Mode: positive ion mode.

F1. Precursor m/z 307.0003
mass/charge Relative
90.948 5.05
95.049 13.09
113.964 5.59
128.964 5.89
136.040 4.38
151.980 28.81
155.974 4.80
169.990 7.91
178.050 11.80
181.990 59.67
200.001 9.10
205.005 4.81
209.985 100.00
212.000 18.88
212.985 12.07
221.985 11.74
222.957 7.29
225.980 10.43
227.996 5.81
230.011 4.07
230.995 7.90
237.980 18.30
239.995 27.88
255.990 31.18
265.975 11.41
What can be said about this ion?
Likely iron adduct ion: FeC11H11N2O5+. Estimated probability 0.84. Retention time: 129 s.

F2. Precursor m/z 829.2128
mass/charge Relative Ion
185.042 55.08 C6H10NaO5+
191.055 11.77 C7H11O6+
203.053 12.60 C6H12NaO6+
231.048 32.71 C7H12NaO7+
426.101 100.00 C16H21NNaO11+
Annotation?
Best ion formula, uncertain: C32H42N2NaO22+. Class: Organooxygen compounds. Estimated probability 0.54. Retention time: 123 s.

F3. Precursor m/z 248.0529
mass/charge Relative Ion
83.011 15.70 C2H4NaO2+ (C8H7NO3 lost)
112.112 2.54
160.037 28.03 C7H7NNaO2+ (C3H4O3 lost)
161.021 1.20 C7H6NaO3+ (C3H5NO2 lost)
173.008 4.92 C7H4NNaO3+•
188.032 6.27 C8H7NNaO3+ (C2H4O2 lost)
220.059 1.35 C9H11NNaO4+ (CO lost)
248.053 100.00 precursor
Which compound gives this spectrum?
[M+Na]+ of C10H11NO5; best candidate, uncertain: HDMBOA, COc1ccc2c(c1)OC(O)C(=O)N2OC. This ion alone may not settle the call. Estimated probability 0.61. Retention time: 125 s.

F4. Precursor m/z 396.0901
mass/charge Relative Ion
185.042 100.00 C6H10NaO5+
203.053 18.20 C6H12NaO6+ (C9H7NO4 lost)
231.048 42.82 C7H12NaO7+ (C8H7NO3 lost)
379.088 5.29
396.091 11.99 precursor
What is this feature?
Likely DIMBOA + O-Hex, COc1ccc2c(c1)OC(OC1OC(CO)C(O)C(O)C1O)C(=O)N2O or a close isomer (C15H19NO10, [M+Na]+). Estimated probability 0.86. Retention time: 120 s.
Chance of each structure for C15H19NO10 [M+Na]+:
  DIMBOA + O-Hex, COc1ccc2c(c1)OC(OC1OC(CO)C(O)C(O)C1O)C(=O)N2O: 86%
  not listed: 14%

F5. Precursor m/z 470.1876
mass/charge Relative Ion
111.044 7.82 C6H7O2+
140.017 18.88
151.023 5.12 C4H7O6+
153.054 8.18 C8H9O3+
157.049 18.70 C7H9O4+
171.065 100.00 C8H11O4+
196.043 5.06
367.097 8.15
What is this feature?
Likely formula C18H28O13 ([M+NH4]+, ion C18H32NO13+). Estimated probability 0.86. Retention time: 117 s.

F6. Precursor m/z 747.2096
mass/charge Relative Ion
110.060 4.50 C6H8NO+
166.050 88.04 C8H8NO3+
194.045 100.00 C9H8NO4+
212.056 34.74 C9H10NO5+
Annotation?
Best ion formula, uncertain: C30H39N2O20+. Class: Organooxygen compounds. Estimated probability 0.88. Retention time: 121 s.
Chance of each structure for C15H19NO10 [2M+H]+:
  DIMBOA + O-Hex, COc1ccc2c(c1)OC(OC1OC(CO)C(O)C(O)C1O)C(=O)N2O: 30%
  not listed: 70%

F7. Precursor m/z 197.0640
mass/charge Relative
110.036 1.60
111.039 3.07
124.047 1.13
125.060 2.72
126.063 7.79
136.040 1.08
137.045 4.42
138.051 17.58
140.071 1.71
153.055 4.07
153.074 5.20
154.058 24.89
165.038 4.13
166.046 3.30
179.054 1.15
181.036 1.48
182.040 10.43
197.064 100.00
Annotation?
Composition C9H10NO4+; not identified further. What was isolated is the M+1 isotope of that ion. Retention time: 122 s.

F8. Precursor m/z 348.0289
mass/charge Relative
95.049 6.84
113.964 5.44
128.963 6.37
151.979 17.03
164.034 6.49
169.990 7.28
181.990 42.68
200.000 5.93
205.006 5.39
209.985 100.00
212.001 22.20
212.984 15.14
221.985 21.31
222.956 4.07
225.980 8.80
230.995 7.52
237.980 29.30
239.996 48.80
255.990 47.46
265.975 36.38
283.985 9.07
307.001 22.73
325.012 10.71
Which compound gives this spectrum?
Ranked ion formulas (unconfirmed): C14H10N3O6S+ (score 0.64, explains 87%). If right, neutral C14H9N3O6S, [M+H]+. Under C14H10N3O6S+: fragment formulas: 307.001 C12H7N2O6S+, 255.990 C9H6NO6S+, 239.996 C9H6NO5S+, 230.995 C8H7O6S+, 212.984 C8H5O5S+, 212.001 C8H6NO4S+, 205.006 C9H5N2O2S+, 200.000 C7H6NO4S+, 181.990 C7H4NO3S+, 169.990 C6H4NO3S+, 164.034 C8H6NO3+, 128.963 C4HO3S+, 113.964 C3NO2S+. Retention time: 130 s.

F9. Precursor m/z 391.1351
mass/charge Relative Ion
110.060 5.33 C6H8NO+
123.044 4.50 C7H7O2+
138.055 5.16 C7H8NO2+
166.050 95.80 C8H8NO3+
194.045 100.00 C9H8NO4+ (C6H15NO6 lost)
212.055 24.48 C9H10NO5+ (C6H13NO5 lost)
Best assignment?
Likely DIMBOA + O-Hex, COc1ccc2c(c1)OC(OC1OC(CO)C(O)C(O)C1O)C(=O)N2O or a close isomer (C15H19NO10, [M+NH4]+). Class: Organooxygen compounds. Estimated probability 0.90. Retention time: 121 s.
Chance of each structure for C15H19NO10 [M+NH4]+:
  DIMBOA + O-Hex, COc1ccc2c(c1)OC(OC1OC(CO)C(O)C(O)C1O)C(=O)N2O: 90%
  not listed: 10%

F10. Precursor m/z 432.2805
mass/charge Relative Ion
87.044 8.31 C4H7O2+
89.060 100.00 C4H9O2+ (piece *CCOCCO)
133.086 80.52 C6H13O3+ (piece *CCOCCOCCO)
166.050 10.12 C8H8NO3+
177.112 19.32 C8H17O4+ (piece *CCOCCOCCOCCO)
415.254 25.24 C18H39O10+ (NH3 lost)
What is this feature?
[M+NH4]+ of C18H38O10, probably Nonaethylene glycol, OCCOCCOCCOCCOCCOCCOCCOCCOCCO. Class: Organooxygen compounds. Estimated probability 0.88. Retention time: 128 s.
Chance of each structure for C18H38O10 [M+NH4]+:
  Nonaethylene glycol, OCCOCCOCCOCCOCCOCCOCCOCCOCCO: 88%
  not listed: 12%

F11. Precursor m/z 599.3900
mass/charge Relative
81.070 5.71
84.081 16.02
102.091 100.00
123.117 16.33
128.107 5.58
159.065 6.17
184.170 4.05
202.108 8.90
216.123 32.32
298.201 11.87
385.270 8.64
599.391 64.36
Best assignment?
Ranked ion formulas (unconfirmed): C31H55N2O9+ (score 0.64, explains 98%). Under C31H55N2O9+: peaks explained: 385.270 C20H37N2O5+, 298.201 C16H28NO4+, 216.123 C10H18NO4+, 202.108 C9H16NO4+, 184.170 C11H22NO+, 159.065 C7H11O4+, 128.107 C7H14NO+, 123.117 C9H15+, 102.091 C5H12NO+, 84.081 C5H10N+, 81.070 C6H9+. Retention time: 129 s.

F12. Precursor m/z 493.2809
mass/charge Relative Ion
84.081 8.58 C5H10N+
98.097 15.26 C6H12N+
100.076 10.96 C5H10NO+
110.097 1.81 C7H12N+
112.112 6.17 C7H14N+
119.049 2.97 C8H7O+
120.057 1.64
129.139 3.68 C7H17N2+
145.028 1.39 C9H5O2+
155.118 12.96 C8H15N2O+
169.134 6.21 C9H17N2O+
171.149 1.63 C9H19N2O+
200.177 1.67 C10H22N3O+
203.094 1.29
212.176 1.28 C11H22N3O+
214.192 8.78 C11H24N3O+
229.202 4.60 C11H25N4O+
251.070 17.82 C16H11O3+
253.086 2.28 C16H13O3+
265.086 13.28 C17H13O3+
269.081 1.12 C16H13O4+
291.064 2.39 C16H9N3O3+•
308.127 1.19 C19H18NO3+ (C9H19N3O lost)
322.143 5.15 C20H20NO3+ (C8H17N3O lost)
347.139 1.55 C21H19N2O3+ (C7H18N2O lost)
348.123 9.74 C21H18NO4+ (C7H19N3 lost)
350.139 1.74 C21H20NO4+ (C7H17N3 lost)
365.150 1.42 C21H21N2O4+ (C7H16N2 lost)
405.180 2.56 C24H25N2O4+ (C4H12N2 lost)
419.196 3.10 C25H27N2O4+ (C3H10N2 lost)
422.207 3.30 C24H28N3O4+ (C4H9N lost)
450.237 2.06 C26H32N3O4+ (C2H5N lost)
464.255 1.51 C27H34N3O4+ (CH3N lost)
475.270 5.12 C28H35N4O3+ (H2O lost)
476.255 5.81 C28H34N3O4+ (NH3 lost)
493.281 100.00 precursor
What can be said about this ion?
[M+H]+ of C28H36N4O4; a weak lead is O=C1C2c3cc(ccc3OC2c2ccc(O)cc2)C2CC(O)=NCCCN1CCCCNCCCN2 or something close to it. Estimated probability 0.50. Retention time: 120 s.
Chance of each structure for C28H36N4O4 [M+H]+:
  O=C1C2c3cc(ccc3OC2c2ccc(O)cc2)C2CC(O)=NCCCN1CCCCNCCCN2: 28%
  O=C1CC2NCCCNCCCCN(CCCN1)C(=O)C=Cc1ccc(O)c(c1)Oc1ccc2cc1: 17%
  O=C1CC2NCCCCNCCCN(CCCN1)C(=O)C1c3cc2ccc3OC1c1ccc(O)cc1: 5%
  O=C1CC2NCCCNCCCCN(CCCN1)C(=O)C1c3c(cccc32)OC1c1ccc(O)cc1: 4%
  not listed: 46%

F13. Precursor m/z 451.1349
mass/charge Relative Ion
110.060 13.88 C6H8NO+
122.060 4.76 C7H8NO+
138.055 51.32 C7H8NO2+
166.050 100.00 C8H8NO3+
194.045 7.81 C9H8NO4+
What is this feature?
Best ion formula, uncertain: C20H23N2O10+. Estimated probability 0.72. Retention time: 127 s.
Chance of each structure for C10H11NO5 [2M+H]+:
  HDMBOA, COc1ccc2c(c1)OC(O)C(=O)N2OC: 30%
  4-hydroxy-2,7-dimethoxy-1,4-benzoxazin-3-one, COc1ccc2c(c1)OC(OC)C(=O)N2O: 14%
  not listed: 56%

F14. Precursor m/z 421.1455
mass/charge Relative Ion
137.047 6.54
153.054 6.70 C8H9O3+
181.037 14.56 C8H7NO4+•
196.061 68.80 C9H10NO4+
224.056 100.00 C10H10NO5+ (C6H15NO6 lost)
242.066 15.49 C10H12NO6+ (C6H13NO5 lost)
Annotation?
Likely COc1ccc2c(c1OC)OC(OC1OC(CO)C(O)C(O)C1O)C(=O)N2O or a close isomer (C16H21NO11, [M+NH4]+). Class: Organooxygen compounds. Estimated probability 0.72. Retention time: 122 s.
Chance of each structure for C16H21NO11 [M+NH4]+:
  COc1ccc2c(c1OC)OC(OC1OC(CO)C(O)C(O)C1O)C(=O)N2O: 72%
  not listed: 28%

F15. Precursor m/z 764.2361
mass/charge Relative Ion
166.050 86.18 C8H8NO3+
194.045 100.00 C9H8NO4+
212.056 64.75 C9H10NO5+
What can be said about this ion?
[2M+NH4]+ of C15H19NO10; a weak lead is DIMBOA + O-Hex, COc1ccc2c(c1)OC(OC1OC(CO)C(O)C(O)C1O)C(=O)N2O or something close to it. This ion alone may not settle the call. Estimated probability 0.54. Retention time: 121 s.

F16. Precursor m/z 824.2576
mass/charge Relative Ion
181.037 10.08 C8H7NO4+•
196.061 59.47 C9H10NO4+
224.056 100.00 C10H10NO5+
242.066 49.44 C10H12NO6+
Which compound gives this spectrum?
Best ion formula, uncertain: C32H46N3O22+. This ion alone may not settle the call. Estimated probability 0.86. Retention time: 123 s.

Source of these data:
Organism: Zea mays
Acquired on: Q-Exactive
Preparation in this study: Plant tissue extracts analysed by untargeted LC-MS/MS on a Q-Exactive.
Time: time point T4
Treatment: uninoculated control
Material: root
Data set: Corn Time Laps II
Tags: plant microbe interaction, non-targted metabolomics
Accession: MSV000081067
